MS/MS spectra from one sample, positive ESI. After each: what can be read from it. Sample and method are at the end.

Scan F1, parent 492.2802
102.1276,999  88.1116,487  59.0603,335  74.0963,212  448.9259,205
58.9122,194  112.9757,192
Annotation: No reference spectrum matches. No confident formula. Small ions: 102.1276 C6H16N+, 88.1116 C5H14N+, 74.0963 C4H12N+, 59.0603 C2H7N2+. The spectrum may be mixed. RT = 15.0 min Collision energy 30.

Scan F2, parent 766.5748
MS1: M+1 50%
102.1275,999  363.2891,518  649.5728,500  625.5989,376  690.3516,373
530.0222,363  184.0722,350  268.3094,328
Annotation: Best ion formula, uncertain: C44H81NO7P+. RT = 15.0 min Collision energy 30.

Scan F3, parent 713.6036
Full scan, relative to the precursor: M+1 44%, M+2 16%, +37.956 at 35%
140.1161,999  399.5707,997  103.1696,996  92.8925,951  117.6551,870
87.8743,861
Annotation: Best ion formula, uncertain: C41H81N2O7+. Another ion of the same compound would help confirm this. Some main peaks are unassigned, so the spectrum may be mixed. RT = 15.0 min Collision energy 30.

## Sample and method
Organism: Caenorhabditis elegans
Mass spectrometer: Thermo Orbitrap ID-X Tribrid
Medium: NGM plates with OP50, 51 mM NaCl
Genotype: osm-8(dr170) mutant
Material: whole worms (day 1 adults)
Time: day 1 adult
Method: positive mode lipidomics, C18
Run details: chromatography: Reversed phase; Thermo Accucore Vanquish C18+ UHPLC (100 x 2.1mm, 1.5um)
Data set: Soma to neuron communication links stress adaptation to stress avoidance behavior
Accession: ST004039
